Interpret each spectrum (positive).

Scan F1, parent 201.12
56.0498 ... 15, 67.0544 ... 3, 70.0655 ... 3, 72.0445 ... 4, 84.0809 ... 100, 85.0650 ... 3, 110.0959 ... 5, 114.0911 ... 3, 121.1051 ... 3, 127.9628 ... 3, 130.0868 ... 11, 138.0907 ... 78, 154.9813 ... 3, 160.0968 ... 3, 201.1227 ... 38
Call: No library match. No confident formula. Observed at 11.0 min.

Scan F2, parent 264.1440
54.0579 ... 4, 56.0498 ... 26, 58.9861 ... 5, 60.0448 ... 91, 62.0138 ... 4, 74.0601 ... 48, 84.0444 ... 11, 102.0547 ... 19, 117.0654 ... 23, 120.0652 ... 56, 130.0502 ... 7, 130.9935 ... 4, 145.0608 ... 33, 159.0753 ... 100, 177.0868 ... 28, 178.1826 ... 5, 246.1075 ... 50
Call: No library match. No confident formula. Fragments with one fitting formula: 130.0502 C5H8NO3+, 120.0652 C4H10NO3+, 102.0547 C4H8NO2+, 84.0444 C4H6NO+, 74.0601 C3H8NO+, 60.0448 C2H6NO+, 56.0498 C3H6N+. Observed at 11.0 min.

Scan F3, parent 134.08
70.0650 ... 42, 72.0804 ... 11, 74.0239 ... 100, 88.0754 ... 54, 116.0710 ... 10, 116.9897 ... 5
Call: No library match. No confident formula. Fragments with one fitting formula: 116.0710 C5H10NO2+, 88.0754 C4H10NO+, 74.0239 C2H4NO2+, 72.0804 C4H10N+, 70.0650 C4H8N+. Observed at 11.4 min.

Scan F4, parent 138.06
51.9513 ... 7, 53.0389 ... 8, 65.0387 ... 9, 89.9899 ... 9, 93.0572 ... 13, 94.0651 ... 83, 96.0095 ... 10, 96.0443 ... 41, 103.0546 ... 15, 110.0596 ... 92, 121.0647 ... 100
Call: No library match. No confident formula. Observed at 11.1 min.

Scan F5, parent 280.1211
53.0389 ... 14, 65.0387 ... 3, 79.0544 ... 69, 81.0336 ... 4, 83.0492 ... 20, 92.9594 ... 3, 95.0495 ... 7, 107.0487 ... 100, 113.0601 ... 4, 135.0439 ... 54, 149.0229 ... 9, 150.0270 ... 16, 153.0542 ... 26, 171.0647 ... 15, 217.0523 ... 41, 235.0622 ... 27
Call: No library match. No confident formula. Fragments with one fitting formula: 95.0495 C6H7O+, 83.0492 C5H7O+, 79.0544 C6H7+, 53.0389 C4H5+. Observed at 11.0 min.

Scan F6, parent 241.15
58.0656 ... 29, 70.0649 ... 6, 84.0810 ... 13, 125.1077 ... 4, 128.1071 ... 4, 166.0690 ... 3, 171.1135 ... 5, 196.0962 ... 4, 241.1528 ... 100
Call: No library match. No confident formula. Fragments with one fitting formula: 125.1077 C7H13N2+, 84.0810 C5H10N+, 58.0656 C3H8N+. Observed at 10.9 min.

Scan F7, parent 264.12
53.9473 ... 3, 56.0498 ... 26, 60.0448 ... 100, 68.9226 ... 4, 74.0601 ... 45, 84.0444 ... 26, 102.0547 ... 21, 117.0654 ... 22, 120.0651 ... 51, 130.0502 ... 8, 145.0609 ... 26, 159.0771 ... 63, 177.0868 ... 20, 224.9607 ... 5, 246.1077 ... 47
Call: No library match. No confident formula. Fragments with one fitting formula: 145.0609 C5H9N2O3+, 130.0502 C5H8NO3+, 120.0651 C4H10NO3+, 102.0547 C4H8NO2+, 84.0444 C4H6NO+, 74.0601 C3H8NO+, 60.0448 C2H6NO+, 56.0498 C3H6N+. Observed at 11.0 min.

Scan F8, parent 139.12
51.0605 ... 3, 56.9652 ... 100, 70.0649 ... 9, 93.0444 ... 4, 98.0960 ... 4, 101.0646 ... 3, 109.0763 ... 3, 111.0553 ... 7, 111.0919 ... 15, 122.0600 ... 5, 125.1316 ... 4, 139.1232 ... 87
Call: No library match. No confident formula. Observed at 11.4 min.

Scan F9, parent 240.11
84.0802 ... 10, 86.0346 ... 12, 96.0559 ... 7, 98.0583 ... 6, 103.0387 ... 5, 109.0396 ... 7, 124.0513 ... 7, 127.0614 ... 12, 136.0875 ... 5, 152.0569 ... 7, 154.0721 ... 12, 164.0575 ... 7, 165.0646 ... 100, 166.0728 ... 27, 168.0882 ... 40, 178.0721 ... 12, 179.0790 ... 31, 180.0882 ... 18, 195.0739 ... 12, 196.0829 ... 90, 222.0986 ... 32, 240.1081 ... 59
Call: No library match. No confident formula. Fragments with one fitting formula: 168.0882 C6H10N5O+, 166.0728 C6H8N5O+, 109.0396 C5H5N2O+, 103.0387 C4H7O3+, 96.0559 C4H6N3+. Observed at 10.9 min.

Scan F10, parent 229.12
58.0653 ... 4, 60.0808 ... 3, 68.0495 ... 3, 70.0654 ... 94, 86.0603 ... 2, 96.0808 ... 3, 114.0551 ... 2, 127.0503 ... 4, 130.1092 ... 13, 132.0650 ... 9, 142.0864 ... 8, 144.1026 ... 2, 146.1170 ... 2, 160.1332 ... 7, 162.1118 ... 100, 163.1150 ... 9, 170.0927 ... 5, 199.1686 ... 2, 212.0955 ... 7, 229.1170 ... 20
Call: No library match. No confident formula. Fragments with one fitting formula: 142.0864 C7H12NO2+, 70.0654 C4H8N+. Observed at 11.1 min.

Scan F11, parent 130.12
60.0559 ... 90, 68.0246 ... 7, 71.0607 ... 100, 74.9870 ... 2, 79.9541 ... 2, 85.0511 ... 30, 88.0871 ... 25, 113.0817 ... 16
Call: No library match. No confident formula. Fragments with one fitting formula: 88.0871 C3H10N3+, 71.0607 C3H7N2+. Observed at 11.2 min.

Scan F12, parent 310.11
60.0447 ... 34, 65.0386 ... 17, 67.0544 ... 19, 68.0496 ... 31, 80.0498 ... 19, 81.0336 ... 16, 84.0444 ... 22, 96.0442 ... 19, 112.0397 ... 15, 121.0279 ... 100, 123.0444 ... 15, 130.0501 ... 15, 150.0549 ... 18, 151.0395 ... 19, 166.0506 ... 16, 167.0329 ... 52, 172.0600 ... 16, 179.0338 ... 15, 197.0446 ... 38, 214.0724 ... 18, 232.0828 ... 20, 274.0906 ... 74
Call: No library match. No confident formula. Fragments with one fitting formula: 130.0501 C5H8NO3+, 123.0444 C7H7O2+, 112.0397 C5H6NO2+, 96.0442 C5H6NO+, 84.0444 C4H6NO+, 81.0336 C5H5O+, 80.0498 C5H6N+, 68.0496 C4H6N+, 67.0544 C5H7+, 65.0386 C5H5+, 60.0447 C2H6NO+. Observed at 11.3 min.

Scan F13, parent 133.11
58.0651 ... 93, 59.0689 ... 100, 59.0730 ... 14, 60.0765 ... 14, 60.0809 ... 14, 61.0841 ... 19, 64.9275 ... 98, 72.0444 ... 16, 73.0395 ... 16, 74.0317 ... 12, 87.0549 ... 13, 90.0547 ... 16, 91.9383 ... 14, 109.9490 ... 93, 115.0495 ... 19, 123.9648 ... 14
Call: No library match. No confident formula. Fragments with one fitting formula: 90.0547 C3H8NO2+, 73.0395 C2H5N2O+, 72.0444 C3H6NO+, 60.0809 C3H10N+, 58.0651 C3H8N+. Observed at 10.9 min.

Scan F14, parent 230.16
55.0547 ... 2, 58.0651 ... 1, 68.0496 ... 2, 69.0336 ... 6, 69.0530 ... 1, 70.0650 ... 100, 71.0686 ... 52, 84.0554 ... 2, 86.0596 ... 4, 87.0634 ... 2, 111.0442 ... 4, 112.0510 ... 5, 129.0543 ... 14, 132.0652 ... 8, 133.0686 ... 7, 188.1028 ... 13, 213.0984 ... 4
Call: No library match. No confident formula. Observed at 11.2 min.

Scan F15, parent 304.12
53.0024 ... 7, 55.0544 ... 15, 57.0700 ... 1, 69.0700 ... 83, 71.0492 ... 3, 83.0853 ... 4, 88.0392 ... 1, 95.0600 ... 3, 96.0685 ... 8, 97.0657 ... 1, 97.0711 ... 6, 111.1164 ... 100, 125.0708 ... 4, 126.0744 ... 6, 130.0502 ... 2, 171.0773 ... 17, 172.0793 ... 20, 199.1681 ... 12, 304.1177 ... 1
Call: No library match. No confident formula. Fragments with one fitting formula: 111.1164 C8H15+, 69.0700 C5H9+, 55.0544 C4H7+. Observed at 11.4 min.

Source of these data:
Source: Homo sapiens
Mass spectrometer: Q Exactive
Preparation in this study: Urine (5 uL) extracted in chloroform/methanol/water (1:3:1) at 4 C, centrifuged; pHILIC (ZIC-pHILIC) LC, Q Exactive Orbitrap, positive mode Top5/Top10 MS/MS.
Clinical group: resistant hypertension patients
Method: pHILIC, Q Exactive, positive mode MS/MS
Smoking: Smoker
Extract: chloroform/methanol/water (1:3:1)
Material: urine
Title: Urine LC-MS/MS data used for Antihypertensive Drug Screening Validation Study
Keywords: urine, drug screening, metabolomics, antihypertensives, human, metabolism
